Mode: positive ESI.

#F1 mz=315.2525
55.0544 278 C4H7+
67.0543 581 C5H7+
69.0699 580 C5H9+
79.0541 255 C6H7+
81.0698 902 C6H9+
93.0698 428 C7H9+
95.0854 640 C7H11+
97.0647 178 C6H9O+
97.1011 270 C7H13+
107.0854 171 C8H11+
109.1012 268 C8H13+
121.1011 720 C9H13+
123.1167 138 C9H15+
139.1116 606 C9H15O+
203.1277 999 C10H19O4+
259.1898 431 C14H27O4+
261.2213 145 C18H29O+
279.2313 656 C18H31O2+
ID: Tentatively the lipid FA 18:1;O2 (C18H34O4, [M+H]+). Retention time: 397 s.

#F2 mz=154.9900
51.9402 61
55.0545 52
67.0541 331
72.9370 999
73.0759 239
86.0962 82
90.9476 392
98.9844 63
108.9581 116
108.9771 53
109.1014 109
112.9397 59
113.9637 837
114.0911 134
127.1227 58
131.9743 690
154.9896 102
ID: Reads as iron adduct ion (FeC4H7N2O+). Retention time: 397 s.

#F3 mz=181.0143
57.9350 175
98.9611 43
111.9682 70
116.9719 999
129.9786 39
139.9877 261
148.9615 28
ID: Reads as inorganic or metal-containing ion. Retention time: 418 s.

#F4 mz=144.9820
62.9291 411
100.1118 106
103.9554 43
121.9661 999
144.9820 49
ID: Reads as inorganic or metal-containing ion. This scan alone may not settle the call. Retention time: 405 s.

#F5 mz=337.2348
64.0677 51
67.0541 108 C5H7+
79.0542 49 C6H7+
81.0697 70 C6H9+
95.0852 91 C7H11+
320.2939 127
337.2341 999 C18H34NaO4+ precursor
ID: The ion is C18H34NaO4+. Another ion of the same compound would help confirm this. Retention time: 398 s.

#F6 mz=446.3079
75.0262 999 C3H7S+
81.0699 77 C6H9+
92.0529 190 C3H10NS+
93.0696 95 C7H9+
107.0855 134 C8H11+
119.0854 608 C9H11+
133.0644 104 C9H9O+
135.0802 170 C9H11O+
149.0963 82 C10H13O+
171.1169 72 C13H15+
199.1488 78 C15H19+
381.2634 70
428.2984 207 C27H42NOS+
446.3077 800 C27H44NO2S+ precursor
ID: [M+H-2H2O]+ of C27H47NO4S; best candidate, uncertain: CSCCNC(=O)CCC(C)C1CCC2C3C(O)CC4CC(O)CCC4(C)C3CC(O)C12C. Retention time: 420 s.
Chance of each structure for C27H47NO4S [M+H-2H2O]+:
0.68 CSCCNC(=O)CCC(C)C1CCC2C3C(O)CC4CC(O)CCC4(C)C3CC(O)C12C
0.32 something else

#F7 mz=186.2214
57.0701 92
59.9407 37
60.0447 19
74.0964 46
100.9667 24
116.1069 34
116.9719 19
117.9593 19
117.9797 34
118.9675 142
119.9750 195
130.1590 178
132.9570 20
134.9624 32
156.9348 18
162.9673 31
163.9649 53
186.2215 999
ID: The ion is C12H28N+. Retention time: 407 s.

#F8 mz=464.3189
75.0262 999 C3H7S+
81.0698 53 C6H9+
92.0527 153 C3H10NS+
93.0696 49 C7H9+
95.0855 50 C7H11+
105.0699 48 C8H9+
107.0856 55 C8H11+
119.0856 52 C9H11+
133.1009 54 C10H13+
145.1011 80 C11H13+
159.1168 68 C12H15+
213.1637 44 C16H21+
319.2407 44 C24H31+
337.2521 118 C24H33O+
398.3038 48 C26H40NO2+
428.2969 181 C27H42NOS+
446.3082 655 C27H44NO2S+
464.3200 147 C27H46NO3S+ precursor
ID: [M+H-H2O]+ of C27H47NO4S; best candidate, uncertain: CSCCNC(=O)CCC(C)C1CCC2C3C(O)CC4CC(O)CCC4(C)C3CC(O)C12C. Retention time: 419 s.
Chance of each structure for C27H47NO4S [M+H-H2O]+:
0.59 CSCCNC(=O)CCC(C)C1CCC2C3C(O)CC4CC(O)CCC4(C)C3CC(O)C12C
0.09 CSCCNC(=O)CCC(C)C1CCC2C3C(O)C(O)C4CC(O)CCC4(C)C3CCC12C
0.32 something else

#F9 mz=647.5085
55.0544 123 C4H7+
67.0542 461 C5H7+
69.0698 215 C5H9+
79.0541 186 C6H7+
81.0698 799 C6H9+
83.0854 131 C6H11+
93.0697 240 C7H9+
95.0854 594 C7H11+
107.0854 215 C8H11+
109.1011 344 C8H13+
121.1014 237 C9H13+
123.1168 215 C9H15+
133.1018 112 C10H13+
135.1167 128 C10H15+
137.1325 107 C10H17+
261.2209 165 C18H29O+
279.2313 999 C18H31O2+
297.2418 856 C18H33O3+
ID: Ion formula probably C36H71O9+. Another ion of the same compound would help confirm this. Retention time: 394 s.

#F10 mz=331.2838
55.0545 773 C4H7+
57.0702 263 C4H9+
67.0543 520 C5H7+
69.0699 999 C5H9+
81.0698 909 C6H9+
83.0854 931 C6H11+
93.0698 371 C7H9+
95.0854 769 C7H11+
97.1011 715 C7H13+
107.0853 330 C8H11+
109.1012 430 C8H13+
111.1168 301 C8H15+
121.1010 310 C9H13+
133.1015 223 C10H13+
135.1168 241 C10H15+
245.2264 418 C18H29+
263.2368 565 C18H31O+
281.2475 325 C18H33O2+
ID: Tentatively methyl 10,18-dihydroxyoctadecanoate, COC(=O)CCCCCCCCC(O)CCCCCCCCO or a related isomer (C19H38O4, [M+H]+). Likely class: Fatty Acyls. Retention time: 417 s.
Chance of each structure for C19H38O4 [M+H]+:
0.18 methyl 9,18-dihydroxyoctadecanoate, COC(=O)CCCCCCCC(O)CCCCCCCCCO
0.16 methyl 10,18-dihydroxyoctadecanoate, COC(=O)CCCCCCCCC(O)CCCCCCCCO
0.04 methyl 9,10-dihydroxyoctadecanoate, CCCCCCCCC(O)C(O)CCCCCCCC(=O)OC
0.62 something else

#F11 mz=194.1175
58.0653 188 C3H8N+
92.8757 29
107.0488 144 C7H7O+
135.0440 844 C8H7O2+
149.0594 137 C9H9O2+
151.0628 83
166.0867 73 C9H12NO2+
194.1175 999 C11H16NO2+ precursor
ID: [M]+ of C11H16NO2; best candidate, uncertain: (4-carboxyphenyl)methyl-trimethylazanium, C[N+](C)(C)Cc1ccc(C(=O)O)cc1. Retention time: 422 s.
Chance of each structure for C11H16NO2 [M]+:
0.56 (4-carboxyphenyl)methyl-trimethylazanium, C[N+](C)(C)Cc1ccc(C(=O)O)cc1
0.06 (3-carboxyphenyl)methyl-trimethylazanium, C[N+](C)(C)Cc1cccc(C(=O)O)c1
0.38 something else

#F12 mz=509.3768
75.0262 455 C3H7S+
81.0697 83 C6H9+
92.0527 73 C3H10NS+
93.0698 43 C7H9+
95.0852 46 C7H11+
105.0698 68 C8H9+
109.1008 47 C8H13+
119.0855 59 C9H11+
121.1009 42 C9H13+
133.1007 51 C10H13+
145.1013 226 C11H13+
147.1165 52 C11H15+
149.1322 101 C11H17+
199.1480 62 C15H19+
309.2583 127
337.2502 47
355.2626 61
464.3185 999 C27H46NO3S+
ID: Ion formula probably C29H53N2O3S+. Another ion of the same compound would help confirm this. Retention time: 399 s.

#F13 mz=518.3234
56.0086 40
57.0698 51 C4H9+
60.0810 151 C3H10N+
79.0748 41
86.0964 532 C5H12N+
104.1069 988 C5H14NO+
124.9998 275
184.0732 999
212.1298 55
256.0117 48
260.7468 48
283.1293 50
410.0509 50
448.8399 54
461.1315 46
490.6614 46
518.3239 274 C24H50NNaO7P+ precursor
ID: Ion formula probably C24H50NNaO7P+. Another ion of the same compound would help confirm this. Retention time: 418 s.

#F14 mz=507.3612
75.0261 538 C3H7S+
81.0700 37
92.0528 109 C3H10NS+
93.0696 38
95.0854 36
119.0856 40 C9H11+
133.1010 63 C10H13+
145.1010 123 C11H13+
147.1169 186 C11H15+
157.1006 48 C12H13+
159.1162 44 C12H15+
199.1480 68 C15H19+
307.2414 48 C15H35N2O2S+
325.2512 141 C23H33O+
353.2472 42
371.2569 65 C24H35O3+
462.3026 999 C27H44NO3S+
462.3693 52
ID: Ion formula probably C29H51N2O3S+. Retention time: 401 s.

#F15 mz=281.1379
55.0544 180 C4H7+
57.0700 51 C4H9+
67.0543 141 C5H7+
69.0335 46 C4H5O+
69.0699 214 C5H9+
79.0542 84 C6H7+
81.0699 196 C6H9+
83.0854 148 C6H11+
93.0695 68 C7H9+
95.0855 160 C7H11+
97.1011 118 C7H13+
105.0697 147 C8H9+
107.0853 113 C8H11+
109.1011 64 C8H13+
121.1010 44 C9H13+
123.0803 65 C8H11O+
133.0647 999 C9H9O+
263.2363 56
ID: Ion C15H21O5+, likely [M+H]+ of C15H20O5; structure open. Retention time: 417 s.

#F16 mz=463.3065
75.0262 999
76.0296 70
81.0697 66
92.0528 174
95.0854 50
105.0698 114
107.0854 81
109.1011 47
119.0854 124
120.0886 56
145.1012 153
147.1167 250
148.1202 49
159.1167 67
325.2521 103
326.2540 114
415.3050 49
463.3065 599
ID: Ion C27H44NO3S+, likely [M+H]+ of C27H43NO3S; structure open. The selected precursor is its M+1 isotope peak. Retention time: 400 s.

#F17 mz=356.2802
55.0544 94 C4H7+
60.0446 234 C2H6NO+
67.0543 185 C5H7+
69.0698 83 C5H9+
81.0698 281 C6H9+
83.0855 59 C6H11+
93.0696 55 C7H9+
95.0854 242 C7H11+
107.0854 63 C8H11+
109.1009 159 C8H13+
121.1005 49 C9H13+
172.1334 41 C9H18NO2+
206.7848 47
296.2574 89 C18H34NO2+
314.2686 73 C18H36NO3+
356.2790 999 C20H38NO4+ precursor
ID: Ion C20H38NO4+, likely [M+H]+ of C20H37NO4; structure open. Retention time: 414 s.

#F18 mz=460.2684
69.0334 58 C4H5O+
83.0490 21
107.0855 131 C8H11+
119.0855 999 C9H11+
133.0647 22
135.0803 209 C9H11O+
281.1383 34
415.2111 55 C24H31O6+
ID: Ion formula probably C26H38NO6+. This scan alone may not settle the call. Retention time: 403 s.

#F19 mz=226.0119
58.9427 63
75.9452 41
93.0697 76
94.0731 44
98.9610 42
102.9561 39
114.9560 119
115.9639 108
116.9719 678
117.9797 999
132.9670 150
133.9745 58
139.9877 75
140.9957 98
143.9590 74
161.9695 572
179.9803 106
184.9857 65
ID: Reads as inorganic or metal-containing ion. Retention time: 420 s.

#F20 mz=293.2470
55.0544 173 C4H7+
67.0542 908 C5H7+
69.0699 133 C5H9+
79.0541 183 C6H7+
81.0698 999 C6H9+
83.0854 99 C6H11+
93.0698 183 C7H9+
95.0854 904 C7H11+
107.0854 119 C8H11+
109.1011 416 C8H13+
121.1011 156 C9H13+
123.1167 207 C9H15+
135.1169 92 C10H15+
137.1324 95 C10H17+
147.1166 103 C11H15+
243.2105 160 C18H27+
261.2211 147 C18H29O+
293.2466 217 C19H33O2+ precursor
ID: Tentatively the lipid FA 18:3 methyl ester (C19H32O2, [M+H]+). Retention time: 428 s.

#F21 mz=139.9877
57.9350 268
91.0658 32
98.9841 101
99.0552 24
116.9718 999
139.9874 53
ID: Reads as inorganic or metal-containing ion. This scan alone may not settle the call. Retention time: 403 s.

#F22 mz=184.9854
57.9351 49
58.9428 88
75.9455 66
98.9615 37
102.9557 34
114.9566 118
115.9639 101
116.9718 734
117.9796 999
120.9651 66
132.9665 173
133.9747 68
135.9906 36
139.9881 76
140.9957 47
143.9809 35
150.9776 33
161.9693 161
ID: Reads as inorganic or metal-containing ion. Retention time: 409 s.

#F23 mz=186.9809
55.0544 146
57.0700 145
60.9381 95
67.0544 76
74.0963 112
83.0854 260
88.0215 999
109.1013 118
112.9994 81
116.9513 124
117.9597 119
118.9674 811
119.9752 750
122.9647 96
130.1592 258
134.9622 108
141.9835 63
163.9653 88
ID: Reads as inorganic or metal-containing ion. Retention time: 426 s.

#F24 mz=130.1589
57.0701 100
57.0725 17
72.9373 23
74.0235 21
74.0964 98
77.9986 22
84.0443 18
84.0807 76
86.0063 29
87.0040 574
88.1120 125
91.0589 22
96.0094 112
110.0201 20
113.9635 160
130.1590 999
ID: The ion is C8H20N+. Possibly formed in the source. Retention time: 403 s.

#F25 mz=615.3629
55.0547 30
105.0704 43 C8H9+
131.0859 28
137.1699 27
146.0597 94 C9H8NO+
162.0549 999 C9H8NO2+
190.0498 209 C10H8NO3+
208.0603 802 C10H10NO4+
242.8625 28
245.1529 28
355.2622 317 C24H35O2+
440.7547 30
454.0734 27
568.9471 30
600.3177 31
ID: Ion formula probably C34H51N2O8+. Retention time: 394 s.

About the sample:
Organism: Mus musculus
Acquired on: Q Exactive
Extract: 70% methanol
Genotype: Baat knockout
Material: feces
Data set: BAAT knockout mouse metabolome
